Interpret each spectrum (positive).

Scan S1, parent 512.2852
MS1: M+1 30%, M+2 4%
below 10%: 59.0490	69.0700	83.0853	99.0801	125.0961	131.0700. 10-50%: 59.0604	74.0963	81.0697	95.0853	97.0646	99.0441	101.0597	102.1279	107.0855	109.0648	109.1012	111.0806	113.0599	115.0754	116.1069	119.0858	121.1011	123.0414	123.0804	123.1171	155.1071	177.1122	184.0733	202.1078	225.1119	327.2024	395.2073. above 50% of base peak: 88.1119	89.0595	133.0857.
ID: Best ion formula, uncertain: C26H42NO9+. Observed at 1.7 min. CE 30.
Peaks: 59.0490 C3H7O+; 69.0700 C5H9+; 81.0697 C6H9+; 83.0853 C6H11+; 89.0595 C4H9O2+; 95.0853 C7H11+; 97.0646 C6H9O+; 99.0441 C5H7O2+; 99.0801 C6H11O+; 101.0597 C5H9O2+; 107.0855 C8H11+; 109.0648 C7H9O+; 109.1012 C8H13+; 111.0806 C7H11O+; 113.0599 C6H9O2+; 115.0754 C6H11O2+; 119.0858 C9H11+; 121.1011 C9H13+; 123.0804 C8H11O+; 123.1171 C9H15+; 125.0961 C8H13O+; 131.0700 C6H11O3+; 133.0857 C6H13O3+; 155.1071 C9H15O2+; 177.1122 C8H17O4+; 184.0733 C9H12O4+•; 202.1078 C9H16NO4+; 225.1119 C12H17O4+; 395.2073 C24H29NO4+•

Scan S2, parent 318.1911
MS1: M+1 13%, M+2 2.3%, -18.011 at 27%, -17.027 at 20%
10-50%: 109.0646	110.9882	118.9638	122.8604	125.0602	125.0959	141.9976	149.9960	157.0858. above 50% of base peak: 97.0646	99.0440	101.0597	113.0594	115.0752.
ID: Best ion formula, uncertain: C15H28NO6+. Observed at 1.7 min. CE 30.
Peaks: 97.0646 C6H9O+; 99.0440 C5H7O2+; 101.0597 C5H9O2+; 109.0646 C7H9O+; 113.0594 C6H9O2+; 115.0752 C6H11O2+; 125.0602 C7H9O2+; 125.0959 C8H13O+; 157.0858 C8H13O3+

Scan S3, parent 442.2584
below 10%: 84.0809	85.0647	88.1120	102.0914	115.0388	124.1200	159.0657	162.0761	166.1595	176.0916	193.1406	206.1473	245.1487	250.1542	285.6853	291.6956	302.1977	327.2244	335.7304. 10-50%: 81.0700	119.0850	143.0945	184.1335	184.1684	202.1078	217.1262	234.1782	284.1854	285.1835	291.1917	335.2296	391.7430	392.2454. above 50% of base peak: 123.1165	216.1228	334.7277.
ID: Best ion formula, uncertain: C26H36NO5+. This ion alone may not settle the call. The spectrum may be mixed. Observed at 1.7 min. CE 30.
Peaks: 81.0700 C6H9+; 84.0809 C5H10N+; 85.0647 C5H9O+; 88.1120 C5H14N+; 102.0914 C5H12NO+; 115.0388 C5H7O3+; 119.0850 C9H11+; 123.1165 C9H15+; 159.0657 C7H11O4+; 162.0761 C6H12NO4+; 166.1595 C11H20N+; 176.0916 C7H14NO4+; 184.1335 C10H18NO2+; 184.1684 C11H22NO+; 202.1078 C9H16NO4+; 216.1228 C10H18NO4+; 284.1854 C15H26NO4+; 285.1835 C19H25O2+

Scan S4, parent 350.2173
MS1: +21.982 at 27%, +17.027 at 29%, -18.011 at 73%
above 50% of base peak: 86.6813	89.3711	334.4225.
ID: Ion formula C16H32NO7+; adduct and structure open. This scan alone may not settle the call. Much of the strong signal is not assigned to this ion. Observed at 1.7 min. CE 30.

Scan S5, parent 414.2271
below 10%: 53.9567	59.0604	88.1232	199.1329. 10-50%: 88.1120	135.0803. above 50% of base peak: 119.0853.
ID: Ion formula C24H32NO5+; adduct and structure open. This scan alone may not settle the call. The spectrum may be mixed. Observed at 1.8 min. CE 30.
Peaks: 119.0853 C9H11+; 135.0803 C9H11O+; 199.1329 C11H19O3+

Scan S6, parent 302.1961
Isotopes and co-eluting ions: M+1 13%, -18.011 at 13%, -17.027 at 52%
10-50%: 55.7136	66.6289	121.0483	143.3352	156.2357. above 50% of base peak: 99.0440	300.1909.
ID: Best ion formula, uncertain: C15H28NO5+. Much of the strong signal is not assigned to this ion. Observed at 1.8 min. CE 30.

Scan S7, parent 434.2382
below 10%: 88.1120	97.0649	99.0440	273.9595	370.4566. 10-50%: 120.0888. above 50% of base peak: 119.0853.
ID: Fragments with one fitting formula: 119.0853 C9H11+, 97.0649 C6H9O+, 88.1120 C5H14N+. The spectrum may be mixed. Observed at 1.8 min. CE 30.

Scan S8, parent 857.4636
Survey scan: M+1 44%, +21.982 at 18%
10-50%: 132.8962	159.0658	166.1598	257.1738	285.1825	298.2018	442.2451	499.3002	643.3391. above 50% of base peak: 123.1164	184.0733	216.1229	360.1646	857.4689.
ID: Fragments with one fitting formula: 159.0658 C8H7N4+, 123.1164 C9H15+. Observed at 1.8 min. CE 30.

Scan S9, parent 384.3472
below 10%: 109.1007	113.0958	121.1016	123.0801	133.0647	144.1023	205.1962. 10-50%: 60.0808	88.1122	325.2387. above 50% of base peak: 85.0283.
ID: Best ion formula, uncertain: C23H46NO3+. The spectrum may be mixed. Observed at 1.8 min. CE 30.
Peaks: 60.0808 C3H10N+; 85.0283 C4H5O2+; 88.1122 C5H14N+; 109.1007 C8H13+; 113.0958 C7H13O+; 121.1016 C9H13+; 123.0801 C8H11O+; 133.0647 C9H9O+; 144.1023 C7H14NO2+

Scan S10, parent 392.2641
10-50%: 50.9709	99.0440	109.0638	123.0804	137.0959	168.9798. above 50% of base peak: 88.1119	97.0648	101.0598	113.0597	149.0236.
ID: Best ion formula, uncertain: C19H38NO7+. The spectrum may be mixed. Observed at 1.8 min. CE 30.
Peaks: 88.1119 C5H14N+; 97.0648 C6H9O+; 99.0440 C5H7O2+; 101.0598 C5H9O2+; 109.0638 C7H9O+; 113.0597 C6H9O2+; 123.0804 C8H11O+; 137.0959 C9H13O+; 149.0236 C8H5O3+

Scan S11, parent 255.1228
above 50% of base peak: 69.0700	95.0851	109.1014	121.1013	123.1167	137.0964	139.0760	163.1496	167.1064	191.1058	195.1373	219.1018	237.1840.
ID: Best ion formula, uncertain: C13H19O5+. The spectrum may be mixed. Observed at 1.8 min. CE 30.
Peaks: 69.0700 C5H9+; 95.0851 C7H11+; 109.1014 C8H13+; 121.1013 C9H13+; 123.1167 C9H15+; 137.0964 C9H13O+; 139.0760 C8H11O2+; 167.1064 C10H15O2+ (loss of C3H4O3); 191.1058 C12H15O2+ (loss of CH2O2 + H2O); 219.1018 C13H15O3+ (loss of 2 H2O)

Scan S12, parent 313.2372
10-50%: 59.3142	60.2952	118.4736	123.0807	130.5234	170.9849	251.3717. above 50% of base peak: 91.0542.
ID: Best ion formula, uncertain: C18H33O4+. Much of the strong signal is not assigned to this ion. The spectrum may be mixed. Observed at 1.8 min. CE 30.

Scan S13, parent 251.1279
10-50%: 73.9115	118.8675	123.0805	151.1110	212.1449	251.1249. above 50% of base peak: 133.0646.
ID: Best ion formula, uncertain: C14H19O4+. The spectrum may be mixed. Observed at 1.8 min. CE 30.
Peaks: 123.0805 C8H11O+; 133.0646 C9H9O+; 151.1110 C10H15O+; 251.1249 C14H19O4+ (precursor)

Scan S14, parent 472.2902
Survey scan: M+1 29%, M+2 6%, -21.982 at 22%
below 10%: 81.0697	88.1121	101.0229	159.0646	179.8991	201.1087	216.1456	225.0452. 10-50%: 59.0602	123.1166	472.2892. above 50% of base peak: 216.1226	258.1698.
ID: Formula candidates: C24H42NO8+ (74% of fragment height). If C24H42NO8+: peaks explained: 258.1698 C13H24NO4+, 216.1226 C10H18NO4+, 159.0646 C7H11O4+, 123.1166 C9H15+, 101.0229 C4H5O3+, 81.0697 C6H9+. Observed at 1.8 min. CE 30.

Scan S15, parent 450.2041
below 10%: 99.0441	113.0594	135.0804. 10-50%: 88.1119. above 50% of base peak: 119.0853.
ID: Formula candidates: C23H33NO6P+ (100% of fragment height); C24H33ClNO5+ (100% of fragment height). If C23H33NO6P+: assigned ions: 135.0804 C9H11O+, 119.0853 C9H11+, 99.0441 C5H7O2+, 88.1119 C5H14N+. The spectrum may be mixed. Observed at 1.8 min. CE 30.

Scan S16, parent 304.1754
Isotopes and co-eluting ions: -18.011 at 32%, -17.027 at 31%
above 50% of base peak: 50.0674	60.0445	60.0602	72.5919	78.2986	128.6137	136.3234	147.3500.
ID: Best ion formula, uncertain: C14H26NO6+. This scan alone may not settle the call. Much of the strong signal is not assigned to this ion. Observed at 1.8 min. CE 30.

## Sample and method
Sample origin: Caenorhabditis elegans
Acquired on: Thermo Orbitrap ID-X Tribrid
Sample metadata: material: whole worms (day 1 adults); medium: NGM plates with OP50, 51 mM NaCl; method: positive mode lipidomics, C18; genotype: osm-8(dr170) ptr-23(dr180) double mutant; time: day 1 adult; chromatography: Reversed phase; Thermo Accucore Vanquish C18+ UHPLC (100 x 2.1mm, 1.5um)
Dataset: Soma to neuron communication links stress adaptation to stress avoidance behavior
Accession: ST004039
